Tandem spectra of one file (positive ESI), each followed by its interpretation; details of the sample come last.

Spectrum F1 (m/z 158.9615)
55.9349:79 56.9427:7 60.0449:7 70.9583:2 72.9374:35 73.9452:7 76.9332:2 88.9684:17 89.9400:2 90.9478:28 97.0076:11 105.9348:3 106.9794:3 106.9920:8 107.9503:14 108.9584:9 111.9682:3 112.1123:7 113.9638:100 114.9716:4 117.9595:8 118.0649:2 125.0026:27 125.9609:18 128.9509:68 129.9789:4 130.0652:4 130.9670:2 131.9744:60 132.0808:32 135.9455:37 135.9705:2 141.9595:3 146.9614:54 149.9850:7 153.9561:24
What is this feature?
Reads as inorganic or metal-containing ion. Confidence 0.80. Elutes at 1.1 min.

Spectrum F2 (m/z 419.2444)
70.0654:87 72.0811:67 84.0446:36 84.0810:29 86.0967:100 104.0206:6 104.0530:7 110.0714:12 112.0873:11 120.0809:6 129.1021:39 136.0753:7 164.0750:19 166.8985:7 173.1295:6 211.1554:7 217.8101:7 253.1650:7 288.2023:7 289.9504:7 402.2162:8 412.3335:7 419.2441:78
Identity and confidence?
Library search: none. Tentative formulas, best first: C25H31N4O2+ (score 0.56, explains 70%). If right, neutral C25H30N4O2, [M+H]+. Assuming C25H31N4O2+: peaks explained: 211.1554 C10H19N4O+, 173.1295 C8H17N2O2+, 136.0753 C8H10NO+, 129.1021 C6H13N2O+, 120.0809 C8H10N+, 112.0873 C5H10N3+, 110.0714 C5H8N3+, 86.0967 C5H12N+, 84.0810 C5H10N+, 84.0446 C4H6NO+, 72.0811 C4H10N+, 70.0654 C4H8N+. Elutes at 1.0 min.

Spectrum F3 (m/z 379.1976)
56.0500:6[C3H6N+] 60.0450:4[C2H6NO+] 70.0656:38[C4H8N+] 72.0811:100[C4H10N+] 74.0601:5[C3H8NO+] 84.0446:31[C4H6NO+] 84.0810:24[C5H10N+] 86.0966:34[C5H12N+] 101.0713:8[C4H9N2O+] 104.0528:9 110.0713:23[C5H8N3+] 120.0810:100[C8H10N+] 129.1026:37[C6H13N2O+] 144.0658:77[C6H10NO3+] 161.0925:93[C6H13N2O3+] 164.0743:25 201.1241:23[C9H17N2O3+] 202.1261:5 217.0824:7[C8H13N2O5+] 219.1496:31[C13H19N2O+] 232.1285:12[C9H18N3O4+] 261.0891:7 334.7464:5
What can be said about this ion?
Tentative composition C18H27N4O5+. Another ion of the same compound would help confirm this. Confidence 0.62. Elutes at 1.1 min.

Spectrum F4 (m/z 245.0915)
56.0498:4 70.0291:22[C3H4NO+] 70.0655:22[C4H8N+] 72.0811:11 74.0239:11[C2H4NO2+] 84.0443:14[C4H6NO+] 84.0809:21 86.0965:28 88.0396:4[C3H6NO2+] 91.0541:3 102.0550:4 103.0544:11[C8H7+] 104.0530:2 107.0490:3 112.0872:2 120.0809:15[C8H10N+] 129.1019:16 130.0652:12[C9H8N+] 131.0494:8[C9H7O+] 144.0809:100[C10H10N+] 147.1130:2 157.0644:8[C11H9O+] 169.1341:3 170.0602:37[C11H8NO+] 172.0757:11[C11H10NO+] 182.0600:16[C12H8NO+] 200.0706:34[C12H10NO2+] 203.0816:21[C11H11N2O2+] 245.0917:15[C13H13N2O3+ precursor]
Identity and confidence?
Tentative composition C13H13N2O3+. A better scan would help confirm this. Confidence 0.84. Elutes at 0.9 min.
Possible structures for C13H12N2O3 [M+H]+ (probability): 2-[2-(1H-indol-3-yl)-4-oxoazetidin-1-yl]acetic acid, O=C(O)CN1C(=O)CC1c1c[nH]c2ccccc12, p=0.09 | O=Cn1c2c(c3ccccc31)CC(C(=O)O)NC2, p=0.06 | not listed, p=0.85

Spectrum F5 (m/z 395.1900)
70.0654:30[C4H8N+] 72.0810:70[C4H10N+] 74.0603:5[C3H8NO+] 84.0448:19[C4H6NO+] 84.0810:25[C5H10N+] 86.0965:45[C5H12N+] 102.0551:8[C4H8NO2+] 104.0530:7 110.0713:20[C5H8N3+] 120.0808:100[C8H10N+] 129.1025:47[C6H13N2O+] 136.0756:26[C8H10NO+] 144.0654:7[C6H10NO3+] 162.0759:6[C6H12NO4+] 165.1021:20[C9H13N2O+] 200.1893:5 222.2304:5 249.1232:10[C13H17N2O3+] 282.7528:6 289.0910:6 313.2138:6
Which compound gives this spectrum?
C16H28N4NaO6+; most likely C8H14N2O3 as [2M+Na]+. No structure assigned. Another ion of the same compound would help confirm this. Confidence 0.74. Elutes at 1.0 min.

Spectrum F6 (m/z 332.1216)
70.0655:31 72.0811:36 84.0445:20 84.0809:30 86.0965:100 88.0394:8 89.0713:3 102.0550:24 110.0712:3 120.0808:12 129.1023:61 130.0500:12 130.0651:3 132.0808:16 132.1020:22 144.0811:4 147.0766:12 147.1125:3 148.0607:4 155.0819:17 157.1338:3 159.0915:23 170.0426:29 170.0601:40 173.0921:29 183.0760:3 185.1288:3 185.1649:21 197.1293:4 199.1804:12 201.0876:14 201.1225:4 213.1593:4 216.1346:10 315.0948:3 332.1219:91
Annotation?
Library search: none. Tentative formulas, best first: C14H19N3NaO5+ (score 0.10, explains 92%). Fragments with one fitting formula: 173.0921 C7H13N2O3+, 159.0915 C10H11N2+, 155.0819 C7H11N2O2+, 147.0766 C5H11N2O3+, 132.1020 C6H14NO2+, 132.0808 C9H10N+, 130.0500 C5H8NO3+, 129.1023 C6H13N2O+, 120.0808 C8H10N+, 102.0550 C4H8NO2+, 88.0394 C3H6NO2+, 86.0965 C5H12N+, 84.0809 C5H10N+, 84.0445 C4H6NO+, 72.0811 C4H10N+, 70.0655 C4H8N+. Commonly read as 159.0915 (tryptophan immonium), 86.0965 (leucine or isoleucine immonium), 84.0809 (lysine or pipecolate immonium), though other structures fit. Elutes at 0.9 min.

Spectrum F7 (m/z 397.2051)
70.0655:63[C4H8N+] 72.0811:80[C4H10N+] 73.0844:6 74.0602:5[C3H8NO+] 84.0446:10[C4H6NO+] 84.0810:23[C5H10N+] 86.0965:69[C5H12N+] 110.0714:31[C5H8N3+] 114.0891:5 120.0809:78[C8H10N+] 129.1024:46[C6H13N2O+] 136.0757:54[C8H10NO+] 170.0929:5[C7H12N3O2+] 187.1077:11[C8H15N2O3+] 213.0871:8[C9H13N2O4+] 221.1042:20 249.0979:12[C11H16NNaO4+•] 265.1200:6 353.1801:49[C14H26N4NaO5+] 397.2046:100[C16H30N4NaO6+ precursor]
What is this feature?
Tentative composition C16H30N4NaO6+. Confidence 0.62. Elutes at 1.1 min.

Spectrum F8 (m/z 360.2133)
70.0655:12[C4H8N+] 72.0811:100[C4H10N+] 84.0447:12[C4H6NO+] 84.0810:14[C5H10N+] 86.0965:75[C5H12N+] 102.0549:7[C4H8NO2+] 104.0528:2 110.0713:8[C5H8N3+] 116.0705:3 120.0814:2 129.1023:32[C6H13N2O+] 130.1059:2 136.0758:3 144.0658:28[C6H10NO3+] 157.1341:2 162.0762:59[C6H12NO4+] 171.1494:63[C9H19N2O+] 175.1188:6 199.1443:17[C10H19N2O2+] 199.1801:23[C11H23N2O+] 227.1755:8[C12H23N2O2+] 247.1290:2 261.1447:8[C11H21N2O5+]
What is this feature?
Tentatively Val-Ile-Glu, CCC(C)C(NC(=O)C(N)C(C)C)C(=O)NC(CCC(=O)O)C(=O)O or a related isomer (C16H29N3O6, [M+H]+). Confidence 0.51. Elutes at 1.2 min.

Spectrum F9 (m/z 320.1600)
55.0548:3 56.0500:5[C3H6N+] 60.0449:2 70.0654:26[C4H8N+] 72.0811:100[C4H10N+] 74.0602:4 84.0446:12[C4H6NO+] 84.0809:20[C5H10N+] 86.0965:28[C5H12N+] 104.0531:21 110.0712:10[C5H8N3+] 120.0808:13[C8H10N+] 129.1023:14[C6H13N2O+] 130.0496:3 132.1027:3 133.0315:3 136.0755:3 143.1181:53[C7H15N2O+] 144.0799:3 148.0598:3 150.0585:46 155.1184:2 156.0765:3 159.0779:2 159.0917:11[C10H11N2+] 161.0921:5[C6H13N2O3+] 170.0601:3 171.1131:33[C8H15N2O2+] 172.1153:9 173.0922:5[C7H13N2O3+] 173.1283:4 189.0876:2 217.1361:14 219.1344:3 221.0955:29[C14H11N3+•] 303.1431:3
What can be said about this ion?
Tentative composition C16H22N3O4+. A better scan would help confirm this. Confidence 0.70. Elutes at 0.9 min.

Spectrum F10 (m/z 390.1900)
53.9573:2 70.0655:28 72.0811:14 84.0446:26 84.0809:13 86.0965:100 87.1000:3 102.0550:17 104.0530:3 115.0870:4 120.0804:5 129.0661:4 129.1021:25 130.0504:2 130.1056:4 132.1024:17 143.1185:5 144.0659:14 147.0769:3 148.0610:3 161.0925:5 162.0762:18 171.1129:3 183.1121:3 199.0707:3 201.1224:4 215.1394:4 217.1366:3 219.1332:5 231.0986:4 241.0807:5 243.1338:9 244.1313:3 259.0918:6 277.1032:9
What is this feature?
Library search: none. No confident formula. Fragments with one fitting formula: 161.0925 C6H13N2O3+, 144.0659 C6H10NO3+, 132.1024 C6H14NO2+, 129.1021 C6H13N2O+, 102.0550 C4H8NO2+, 86.0965 C5H12N+, 84.0809 C5H10N+, 84.0446 C4H6NO+, 72.0811 C4H10N+, 70.0655 C4H8N+. Commonly read as 86.0965 (leucine or isoleucine immonium), 84.0446 (glutamate or glutamine fragment), 70.0655 (proline immonium), though other structures fit. Elutes at 1.0 min.

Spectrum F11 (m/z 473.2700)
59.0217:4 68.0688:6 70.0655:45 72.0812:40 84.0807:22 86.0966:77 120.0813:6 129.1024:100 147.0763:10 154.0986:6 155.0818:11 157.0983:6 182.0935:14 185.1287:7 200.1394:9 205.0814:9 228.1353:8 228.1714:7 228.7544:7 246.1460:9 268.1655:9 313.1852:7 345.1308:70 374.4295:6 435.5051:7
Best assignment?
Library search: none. No confident formula. Fragments with one fitting formula: 155.0818 C7H11N2O2+, 147.0763 C5H11N2O3+, 129.1024 C6H13N2O+, 120.0813 C8H10N+, 86.0966 C5H12N+, 84.0807 C5H10N+, 72.0812 C4H10N+, 70.0655 C4H8N+. Commonly read as 86.0966 (leucine or isoleucine immonium), 84.0807 (lysine or pipecolate immonium), 70.0655 (proline immonium), though other structures fit. Elutes at 0.9 min.

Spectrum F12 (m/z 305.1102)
56.0498:2[C3H6N+] 60.0450:1 70.0655:10[C4H8N+] 72.0811:10[C4H10N+] 74.0603:5[C3H8NO+] 84.0444:3[C4H6NO+] 84.0810:6[C5H10N+] 86.0965:12[C5H12N+] 100.0757:2[C5H10NO+] 101.0709:2[C4H9N2O+] 102.0551:1[C4H8NO2+] 110.0602:1 110.0712:3 120.0808:2[C8H10N+] 129.1024:5[C6H13N2O+] 130.0652:1 130.0858:1[C6H12NO2+] 132.1021:3[C6H14NO2+] 136.0752:1[C8H10NO+] 144.0808:1[C10H10N+] 145.0971:14[C6H13N2O2+] 146.1007:1 147.1128:1[C6H15N2O2+] 150.0591:1 173.0924:7[C7H13N2O3+] 175.1186:1 187.1447:1 203.1385:1 218.0790:6[C10H13NNaO3+] 243.0735:4[C11H12N2NaO3+] 271.1820:3 275.0997:6[C12H16N2NaO4+] 277.0275:1 305.1105:100[C13H18N2NaO5+ precursor]
Identity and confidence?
C13H18N2NaO5+; most likely C13H18N2O5 as [M+Na]+. No structure assigned. Likely class: Carboxylic acids and derivatives. Confidence 0.88. Elutes at 0.9 min.

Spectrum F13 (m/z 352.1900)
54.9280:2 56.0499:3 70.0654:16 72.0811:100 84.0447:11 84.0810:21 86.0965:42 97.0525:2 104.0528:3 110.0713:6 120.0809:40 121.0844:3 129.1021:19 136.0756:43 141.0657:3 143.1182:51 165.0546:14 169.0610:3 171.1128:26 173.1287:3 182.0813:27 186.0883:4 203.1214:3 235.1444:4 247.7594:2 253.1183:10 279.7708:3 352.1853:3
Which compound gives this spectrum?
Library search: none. Tentative formulas, best first: C14H30N3O5S+ (score 0.44, explains 96%). Fragments with one fitting formula: 171.1128 C8H15N2O2+, 143.1182 C7H15N2O+, 136.0756 C8H10NO+, 129.1021 C6H13N2O+, 120.0809 C8H10N+, 110.0713 C5H8N3+, 86.0965 C5H12N+, 84.0810 C5H10N+, 84.0447 C4H6NO+, 72.0811 C4H10N+, 70.0654 C4H8N+. Commonly read as 136.0756 (tyrosine immonium), 120.0809 (phenylalanine immonium), 86.0965 (leucine or isoleucine immonium), though other structures fit. Elutes at 1.0 min.

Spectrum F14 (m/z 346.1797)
70.0655:100[C4H8N+] 71.0689:2 72.0811:15[C4H10N+] 84.0445:2 84.0809:3 86.0966:23[C5H12N+] 110.0715:7[C5H8N3+] 120.0809:2 129.1019:4 136.0758:13[C8H10NO+] 144.0656:8[C6H10NO3+] 150.0587:3 156.0769:3 157.1341:3 161.0925:3 162.0762:9[C6H12NO4+] 169.1337:75[C9H17N2O+] 170.1373:3 197.1286:26[C10H17N2O2+] 199.1807:4 233.1141:3 249.1274:6[C10H21N2O3S+] 346.1805:3[C15H28N3O4S+ precursor]
Best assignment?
Likely Pro-Val-Met, CSCCC(NC(=O)C(NC(=O)C1CCCN1)C(C)C)C(=O)O or a close isomer (C15H27N3O4S, [M+H]+). Likely class: Carboxylic acids and derivatives. Confidence 0.72. Elutes at 1.1 min.
Possible structures for C15H27N3O4S [M+H]+ (probability): Pro-Val-Met, CSCCC(NC(=O)C(NC(=O)C1CCCN1)C(C)C)C(=O)O, p=0.72 | not listed, p=0.28

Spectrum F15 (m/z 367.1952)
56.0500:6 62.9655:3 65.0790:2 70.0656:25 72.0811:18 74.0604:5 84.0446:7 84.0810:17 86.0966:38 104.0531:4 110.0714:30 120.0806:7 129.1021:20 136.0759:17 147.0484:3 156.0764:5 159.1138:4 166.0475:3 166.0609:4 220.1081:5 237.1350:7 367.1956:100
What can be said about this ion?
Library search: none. No confident formula. Fragments with one fitting formula: 156.0764 C6H10N3O2+, 136.0759 C8H10NO+, 129.1021 C6H13N2O+, 120.0806 C8H10N+, 110.0714 C5H8N3+, 86.0966 C5H12N+, 84.0810 C5H10N+, 84.0446 C4H6NO+, 74.0604 C3H8NO+, 72.0811 C4H10N+, 70.0656 C4H8N+, 56.0500 C3H6N+. Commonly read as 136.0759 (tyrosine immonium), 120.0806 (phenylalanine immonium), 110.0714 (histidine immonium), though other structures fit. Elutes at 1.1 min.

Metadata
Sample origin: Mus musculus
Acquired on: Q Exactive
Study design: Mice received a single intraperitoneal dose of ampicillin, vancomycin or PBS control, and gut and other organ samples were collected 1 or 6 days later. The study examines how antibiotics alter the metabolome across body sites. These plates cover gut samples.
Material: stomach
Method: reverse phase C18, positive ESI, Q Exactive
Extract: methanol-water (1:1)
Project: ABX 3D Mouse Plates 1-16
MassIVE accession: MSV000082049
